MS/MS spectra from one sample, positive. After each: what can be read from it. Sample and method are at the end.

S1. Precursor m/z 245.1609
strong (>30%): 58.0656 [C3H8N+] 70.0654 [C4H8N+] 72.0810 [C4H10N+] 84.0809 [C5H10N+] 86.0964 [C5H12N+] 100.0757 [C5H10NO+] 112.1121 [C7H14N+] 129.1388 [C7H17N2+] 146.1653 [C7H20N3+] 172.0968 [C8H14NO3+] 229.1546 245.1608 [C10H21N4O3+ (precursor)]
medium (5-30%): 116.0707 [C5H10NO2+] 118.0862 [C5H12NO2+] 158.0813 [C7H12NO3+] 158.0922 [C6H12N3O2+] 183.1132 [C9H15N2O2+] 200.1289
Annotation: C10H21N4O3+; most likely C10H20N4O3 as [M+H]+. No structure assigned. Class: Carboxylic acids and derivatives. A better scan would help confirm this. Estimated probability 0.80. Observed at 27 s.

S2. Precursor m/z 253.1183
strong (>30%): 120.0809 [C8H10N+] 136.0760 [C8H10NO+] 165.0547 [C9H9O3+] 182.0815 [C9H12NO3+] 253.1180 [C12H17N2O4+ (precursor)]
medium (5-30%): 72.0810 [C4H10N+] 85.0648 [C5H9O+] 87.0441 [C4H7O2+] 123.0919 [C7H11N2+] 137.0462 172.9897 183.0847 191.0003 207.1130 [C11H15N2O2+] 209.1650 232.0032 235.1074 [C12H15N2O3+] 236.1282
Annotation: Tentatively H-Beta-Ala-Tyr-OH, NCCC(=O)NC(Cc1ccc(O)cc1)C(=O)O or a related isomer (C12H16N2O4, [M+H]+). Estimated probability 0.50. Observed at 28 s.
Ranked candidates for C12H16N2O4 [M+H]+: CC(N)C(=O)NC(Cc1ccc(O)cc1)C(=O)O, p=30%; CNCC(=O)NC(Cc1ccc(O)cc1)C(=O)O, p=8%; H-Beta-Ala-Tyr-OH, NCCC(=O)NC(Cc1ccc(O)cc1)C(=O)O, p=5%; other, p=57%

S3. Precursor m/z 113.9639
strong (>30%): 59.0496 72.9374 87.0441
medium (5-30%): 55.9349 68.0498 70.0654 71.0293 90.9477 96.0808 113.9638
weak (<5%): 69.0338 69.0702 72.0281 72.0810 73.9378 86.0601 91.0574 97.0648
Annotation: Probably not a sample metabolite as such: iron adduct ion, FeC2H4NO+. Estimated probability 0.97. Observed at 28 s.

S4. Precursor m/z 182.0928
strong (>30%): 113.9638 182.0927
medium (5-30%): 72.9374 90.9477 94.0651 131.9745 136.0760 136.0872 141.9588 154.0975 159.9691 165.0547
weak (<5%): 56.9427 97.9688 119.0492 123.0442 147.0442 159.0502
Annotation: Best ion formula, uncertain: C8H12N3O2+. The call may need more than this one scan. Much of the strong signal is not assigned to this ion. Observed at 29 s.

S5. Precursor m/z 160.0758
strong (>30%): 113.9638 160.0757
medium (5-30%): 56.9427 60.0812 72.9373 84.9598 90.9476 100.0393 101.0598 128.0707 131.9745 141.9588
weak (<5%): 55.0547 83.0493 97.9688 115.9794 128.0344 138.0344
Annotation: Ion formula C10H10NO+; adduct and structure open. A better scan would help confirm this. Much of the strong signal is not assigned to this ion. Observed at 29 s.

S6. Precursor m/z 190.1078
strong (>30%): 59.0495 [C3H7O+] 84.0808 [C5H10N+] 85.0649 [C5H9O+] 102.0914 [C5H12NO+] 105.9631 121.9663 144.1021 [C7H14NO2+] 144.1385 149.9528
medium (5-30%): 60.0812 [C3H10N+] 86.0965 [C5H12N+] 90.0549 [C3H8NO2+] 128.0194 128.9508 130.0862 [C6H12NO2+] 148.0968 [C6H14NO3+] 167.9633 190.1083 [C8H16NO4+ (precursor)]
Annotation: Ion formula C8H16NO4+; adduct and structure open. Estimated probability 0.96. Observed at 29 s.

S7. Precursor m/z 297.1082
strong (>30%): 85.0397 [C3H5N2O+] 88.0393 [C3H6NO2+] 110.0714 136.0759 [C8H10NO+] 152.0568 165.0546 [C9H9O3+] 166.0724 182.0814 [C9H12NO3+] 216.0654 [C12H10NO3+] 251.1026 [C12H15N2O4+]
medium (5-30%): 70.0654 [C4H8N+] 84.0444 [C4H6NO+] 86.0965 [C5H12N+] 87.0441 [C4H7O2+] 167.0564 237.0868 [C11H13N2O4+] 262.0709 [C13H12NO5+] 297.1082 [C13H17N2O6+ (precursor)]
Annotation: Likely Aspartyltyrosine, NC(CC(=O)O)C(=O)NC(Cc1ccc(O)cc1)C(=O)O or a close isomer (C13H16N2O6, [M+H]+). Class: Carboxylic acids and derivatives. Estimated probability 0.75. Observed at 30 s.
Ranked candidates for C13H16N2O6 [M+H]+: Aspartyltyrosine, NC(CC(=O)O)C(=O)NC(Cc1ccc(O)cc1)C(=O)O, p=75%; NC(CC(=O)NC(Cc1ccc(O)cc1)C(=O)O)C(=O)O, p=3%; other, p=22%

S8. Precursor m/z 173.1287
strong (>30%): 60.0560 70.0654 [C4H8N+] 72.0810 [C4H10N+] 86.0965 [C5H12N+] 90.9477 95.0603 [C5H7N2+] 105.9349 114.0915 [C6H12NO+] 116.0708 [C5H10NO2+] 128.0708 [C6H10NO2+] 128.1071 [C7H14NO+] 128.9509 131.1181 [C6H15N2O+] 146.9613 149.9613
medium (5-30%): 87.0441 [C4H7O2+] 113.9639 130.0977
Annotation: C8H17N2O2+; most likely C8H16N2O2 as [M+H]+. No structure assigned. A better scan would help confirm this. Estimated probability 0.77. Observed at 30 s.
Ranked candidates for C8H16N2O2 [M+H]+: N-(4-acetamidobutyl)acetamide, CC(=O)NCCCCNC(C)=O, p=13%; CC(=O)C(=O)NCCCCCN (in silico), p=9%; other, p=78%

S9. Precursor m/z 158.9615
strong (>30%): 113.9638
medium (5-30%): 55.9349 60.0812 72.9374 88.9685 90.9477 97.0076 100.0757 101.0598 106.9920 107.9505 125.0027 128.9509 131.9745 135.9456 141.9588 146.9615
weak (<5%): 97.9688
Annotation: Likely inorganic or metal-containing ion. Estimated probability 0.80. Observed at 31 s.

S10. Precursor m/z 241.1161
strong (>30%): 127.0504 [C5H7N2O2+] 128.0320 [C3H7NNaO3+] 180.0656 241.1159 [C9H18N2NaO4+ (precursor)]
medium (5-30%): 81.0336 [C5H5O+] 85.0649 [C5H9O+] 99.0441 [C5H7O2+] 106.0652 [C7H8N+] 110.0601 [C6H8NO+] 117.0547 [C5H9O3+] 130.0865 [C6H12NO2+] 134.0602 [C8H8NO+] 152.0706 [C8H10NO2+] 198.0765 206.0452 224.0553
weak (<5%): 71.0494 [C4H7O+] 73.0286 [C3H5O2+]
Annotation: C9H18N2NaO4+; most likely C9H18N2O4 as [M+Na]+. No structure assigned. Class: Carboxylic acids and derivatives. A better scan would help confirm this. Estimated probability 0.92. Observed at 31 s.

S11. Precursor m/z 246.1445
strong (>30%): 86.0965 [C5H12N+] 87.0553 [C3H7N2O+] 141.1025 [C7H13N2O+] 143.1181 [C7H15N2O+] 166.0864 [C9H12NO2+] 187.1079 [C8H15N2O3+] 200.1397 [C9H18N3O2+] 212.0919 229.1182 [C10H17N2O4+]
medium (5-30%): 69.0702 [C5H9+] 98.0237 [C4H4NO2+] 110.0238 [C5H4NO2+] 124.0396 [C6H6NO2+] 132.1022 [C6H14NO2+] 171.1129 [C8H15N2O2+] 183.1132 [C9H15N2O2+] 213.0952 246.1442 [C10H20N3O4+ (precursor)]
Annotation: C10H20N3O4+; most likely C10H19N3O4 as [M+H]+. No structure assigned. Class: Carboxylic acids and derivatives. Estimated probability 0.97. Observed at 32 s.
Ranked candidates for C10H19N3O4 [M+H]+: Asparaginyl-Isoleucine, CCC(C)C(NC(=O)C(N)CC(N)=O)C(=O)O, p=18%; Asn-Leu, CC(C)CC(NC(=O)C(N)CC(N)=O)C(=O)O, p=4%; other, p=78%

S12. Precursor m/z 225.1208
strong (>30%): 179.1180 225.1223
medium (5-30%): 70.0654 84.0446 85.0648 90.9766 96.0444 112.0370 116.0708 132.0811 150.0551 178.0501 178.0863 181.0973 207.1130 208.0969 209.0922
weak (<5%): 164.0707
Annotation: Ion formula C9H18N2NaO3+; adduct and structure open. Another ion of the same compound would help confirm this. Observed at 33 s.

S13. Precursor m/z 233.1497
strong (>30%): 74.0603 [C3H8NO+] 132.1021 [C6H14NO2+]
medium (5-30%): 56.0499 [C3H6N+] 86.0965 [C5H12N+] 101.0709 [C4H9N2O+] 187.1443 [C9H19N2O2+] 215.1390 [C10H19N2O3+] 233.1494 [C10H21N2O4+ (precursor)]
weak (<5%): 57.0340 58.0655 75.0636 84.0445 87.0998 133.1054 142.1228 143.1181 169.1335 188.1479
Annotation: C10H21N2O4+; most likely C10H20N2O4 as [M+H]+. No structure assigned. Class: Carboxylic acids and derivatives. Estimated probability 0.99. Observed at 33 s.
Ranked candidates for C10H20N2O4 [M+H]+: Threonylleucine, CC(C)CC(NC(=O)C(N)C(C)O)C(=O)O, p=30%; Thr-Ile, CCC(C)C(NC(=O)C(N)C(C)O)C(=O)O, p=10%; other, p=60%

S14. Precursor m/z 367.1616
strong (>30%): 120.0809 [C8H10N+] 133.0610 [C4H9N2O3+] 136.0759 [C8H10NO+] 207.1129 [C11H15N2O2+]
medium (5-30%): 84.0808 [C5H10N+] 86.0965 [C5H12N+] 87.0553 [C3H7N2O+] 110.0714 [C5H8N3+] 129.1024 [C6H13N2O+] 141.0661 [C6H9N2O2+] 159.0764 [C6H11N2O3+] 162.0912 [C10H12NO+] 165.0549 [C9H9O3+] 182.0815 [C9H12NO3+] 208.1164 223.1548 235.1083 [C12H15N2O3+] 251.1501
Annotation: Tentatively Ser-Phe-Asn, NC(=O)CC(NC(=O)C(Cc1ccccc1)NC(=O)C(N)CO)C(=O)O or a related isomer (C16H22N4O6, [M+H]+). Estimated probability 0.55. Observed at 33 s.
Ranked candidates for C16H22N4O6 [M+H]+: Ser-Phe-Asn, NC(=O)CC(NC(=O)C(Cc1ccccc1)NC(=O)C(N)CO)C(=O)O, p=55%; other, p=45%

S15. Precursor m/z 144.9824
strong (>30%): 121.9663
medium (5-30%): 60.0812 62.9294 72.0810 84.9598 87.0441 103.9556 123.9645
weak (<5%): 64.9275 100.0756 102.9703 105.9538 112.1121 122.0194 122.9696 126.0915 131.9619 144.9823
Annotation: Likely inorganic or metal-containing ion. Estimated probability 0.80. Observed at 34 s.

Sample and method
Species: Homo sapiens
Acquired on: Q Exactive
Preparation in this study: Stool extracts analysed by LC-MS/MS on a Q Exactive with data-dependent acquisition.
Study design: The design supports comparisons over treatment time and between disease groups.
Run details: material: feces; clinical group: ulcerative colitis; time: week 14
Dataset: Untargeted Metabolomics Samples UCSD
